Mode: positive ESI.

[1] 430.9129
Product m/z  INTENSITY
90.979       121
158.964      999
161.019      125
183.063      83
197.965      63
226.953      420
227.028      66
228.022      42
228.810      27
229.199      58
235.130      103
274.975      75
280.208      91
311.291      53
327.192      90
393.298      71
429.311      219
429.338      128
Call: Likely inorganic or metal-containing ion. (p = 0.80). Retention 582 s.

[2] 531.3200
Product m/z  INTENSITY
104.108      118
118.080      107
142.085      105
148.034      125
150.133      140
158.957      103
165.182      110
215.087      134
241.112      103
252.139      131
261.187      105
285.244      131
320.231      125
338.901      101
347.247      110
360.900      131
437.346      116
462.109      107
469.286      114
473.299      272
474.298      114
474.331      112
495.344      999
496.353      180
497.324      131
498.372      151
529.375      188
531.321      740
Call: Tentative composition C26H53KO6P+. Another ion of the same compound would help confirm this. Some main peaks are unassigned, so the spectrum may be mixed. Retention 412 s.

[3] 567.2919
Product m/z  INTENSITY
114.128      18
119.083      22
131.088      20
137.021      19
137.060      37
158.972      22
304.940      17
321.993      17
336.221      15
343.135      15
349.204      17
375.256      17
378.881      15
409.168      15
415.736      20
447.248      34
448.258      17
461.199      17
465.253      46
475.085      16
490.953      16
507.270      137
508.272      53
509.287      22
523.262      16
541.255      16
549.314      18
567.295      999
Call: Tentative composition C31H44NaO8+. Retention 342 s.

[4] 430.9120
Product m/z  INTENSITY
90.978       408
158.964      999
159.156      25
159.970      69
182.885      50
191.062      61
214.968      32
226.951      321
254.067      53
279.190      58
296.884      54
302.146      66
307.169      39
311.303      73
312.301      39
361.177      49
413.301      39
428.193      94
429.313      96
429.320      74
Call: Likely inorganic or metal-containing ion. (p = 0.80). Retention 581 s.

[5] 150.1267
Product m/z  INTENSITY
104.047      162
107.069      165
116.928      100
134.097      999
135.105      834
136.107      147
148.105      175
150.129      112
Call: Tentative composition C10H16N+. This scan alone may not settle the call. (p = 0.56). Retention 96 s.
Peaks:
134.097 C9H12N+
150.129 C10H16N+ precursor

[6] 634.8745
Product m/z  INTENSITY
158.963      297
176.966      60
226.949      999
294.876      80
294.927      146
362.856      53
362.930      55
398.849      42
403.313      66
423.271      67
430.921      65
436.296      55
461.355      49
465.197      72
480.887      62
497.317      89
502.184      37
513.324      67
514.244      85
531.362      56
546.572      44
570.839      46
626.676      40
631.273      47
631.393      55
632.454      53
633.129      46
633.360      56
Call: Likely inorganic or metal-containing ion. This scan alone may not settle the call. (p = 0.75). Retention 537 s.

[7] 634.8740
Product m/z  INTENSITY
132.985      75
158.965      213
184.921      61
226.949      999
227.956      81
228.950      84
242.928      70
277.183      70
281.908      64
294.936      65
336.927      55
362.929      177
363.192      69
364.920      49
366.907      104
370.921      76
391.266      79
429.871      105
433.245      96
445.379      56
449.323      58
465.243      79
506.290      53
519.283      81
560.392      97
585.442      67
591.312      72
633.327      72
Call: Likely inorganic or metal-containing ion. This scan alone may not settle the call. (p = 0.74). Retention 538 s.

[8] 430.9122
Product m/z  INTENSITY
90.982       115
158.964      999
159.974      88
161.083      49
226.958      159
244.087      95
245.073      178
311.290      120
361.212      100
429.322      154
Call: Likely inorganic or metal-containing ion. This scan alone may not settle the call. (p = 0.78). Retention 550 s.

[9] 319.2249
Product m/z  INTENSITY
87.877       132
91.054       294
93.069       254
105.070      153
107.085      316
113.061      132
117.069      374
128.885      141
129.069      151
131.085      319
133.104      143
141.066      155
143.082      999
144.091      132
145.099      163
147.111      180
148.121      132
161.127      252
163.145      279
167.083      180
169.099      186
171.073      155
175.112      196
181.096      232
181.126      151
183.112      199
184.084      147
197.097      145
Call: Tentative composition C20H31O3+. This scan alone may not settle the call. Some main peaks are unassigned, so the spectrum may be mixed. Retention 347 s.

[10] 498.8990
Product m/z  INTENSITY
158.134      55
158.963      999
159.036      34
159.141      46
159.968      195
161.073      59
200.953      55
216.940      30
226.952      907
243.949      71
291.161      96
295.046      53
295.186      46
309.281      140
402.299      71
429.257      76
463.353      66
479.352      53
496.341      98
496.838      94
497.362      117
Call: Likely inorganic or metal-containing ion. (p = 0.80). Retention 560 s.

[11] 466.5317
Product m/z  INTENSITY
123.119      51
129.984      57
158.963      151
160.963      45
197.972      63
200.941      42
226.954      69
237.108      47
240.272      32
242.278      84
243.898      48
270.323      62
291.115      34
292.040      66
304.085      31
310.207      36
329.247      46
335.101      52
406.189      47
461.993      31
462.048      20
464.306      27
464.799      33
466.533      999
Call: Tentative composition C32H68N+. This scan alone may not settle the call. Retention 574 s.

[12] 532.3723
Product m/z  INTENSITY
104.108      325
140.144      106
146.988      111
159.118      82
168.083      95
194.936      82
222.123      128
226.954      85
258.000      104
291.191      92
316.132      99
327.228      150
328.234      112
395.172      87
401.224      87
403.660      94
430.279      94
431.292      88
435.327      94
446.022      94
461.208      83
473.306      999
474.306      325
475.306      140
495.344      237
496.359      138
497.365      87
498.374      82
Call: Ion formula C26H56NNaO6P+; adduct and structure open. This scan alone may not settle the call. (p = 0.94). Retention 407 s.
Peaks:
104.108 C5H14NO+
140.144 C9H18N+
327.228 C15H36O5P+

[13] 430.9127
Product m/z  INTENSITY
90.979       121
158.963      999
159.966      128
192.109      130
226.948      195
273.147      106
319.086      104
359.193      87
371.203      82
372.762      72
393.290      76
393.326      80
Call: Likely inorganic or metal-containing ion. (p = 0.80). Retention 549 s.

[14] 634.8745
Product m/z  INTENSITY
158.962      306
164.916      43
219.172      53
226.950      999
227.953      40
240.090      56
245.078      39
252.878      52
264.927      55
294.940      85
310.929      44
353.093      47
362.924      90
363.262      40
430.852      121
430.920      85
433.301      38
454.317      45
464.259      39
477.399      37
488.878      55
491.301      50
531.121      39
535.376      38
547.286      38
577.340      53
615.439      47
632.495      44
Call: Likely inorganic or metal-containing ion. This scan alone may not settle the call. (p = 0.78). Retention 570 s.

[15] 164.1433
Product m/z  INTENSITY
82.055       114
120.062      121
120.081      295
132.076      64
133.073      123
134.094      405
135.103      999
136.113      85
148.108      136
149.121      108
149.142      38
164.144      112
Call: C11H18N+; most likely C11H17N as [M+H]+. No structure assigned. This scan alone may not settle the call. (p = 0.82). Retention 529 s.
Peaks:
120.081 C8H10N+
136.113 C9H14N+
164.144 C11H18N+ precursor

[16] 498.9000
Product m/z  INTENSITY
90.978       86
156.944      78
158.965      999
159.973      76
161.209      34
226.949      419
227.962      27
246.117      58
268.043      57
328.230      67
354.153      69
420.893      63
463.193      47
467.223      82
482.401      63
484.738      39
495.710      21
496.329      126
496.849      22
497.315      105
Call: Likely inorganic or metal-containing ion. (p = 0.80). Retention 563 s.

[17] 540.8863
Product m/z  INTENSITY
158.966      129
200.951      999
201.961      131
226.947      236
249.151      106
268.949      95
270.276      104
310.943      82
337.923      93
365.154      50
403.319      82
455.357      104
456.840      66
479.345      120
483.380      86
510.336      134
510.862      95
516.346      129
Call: Likely inorganic or metal-containing ion. This scan alone may not settle the call. (p = 0.62). Retention 528 s.

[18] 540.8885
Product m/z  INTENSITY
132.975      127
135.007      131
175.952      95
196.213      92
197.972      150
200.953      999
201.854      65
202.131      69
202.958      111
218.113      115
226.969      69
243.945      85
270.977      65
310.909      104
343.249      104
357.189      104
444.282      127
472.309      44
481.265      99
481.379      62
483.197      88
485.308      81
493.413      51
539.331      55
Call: Likely inorganic or metal-containing ion. This scan alone may not settle the call. (p = 0.53). Retention 517 s.

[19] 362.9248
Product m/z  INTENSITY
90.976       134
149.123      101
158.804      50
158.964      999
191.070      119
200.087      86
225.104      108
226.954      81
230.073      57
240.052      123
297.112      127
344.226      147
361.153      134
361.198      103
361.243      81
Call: Likely inorganic or metal-containing ion. This scan alone may not settle the call. (p = 0.73). Retention 573 s.

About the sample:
Species named by the depositors: Scleractinia
Mass spectrometer: maXis
Preparation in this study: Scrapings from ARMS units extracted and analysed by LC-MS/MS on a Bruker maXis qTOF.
Study design: Scrapings from autonomous reef monitoring structures (ARMS) deployed around Papua New Guinea along a known pH gradient were profiled by LC-MS. The study aims to relate the metabolomes of the reef communities to the pH gradient.
Setting: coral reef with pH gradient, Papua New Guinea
Method: maXis qTOF LC-MS
Material: ARMS unit scrapings
Title: Papua New Guinea pH gradient ARMS
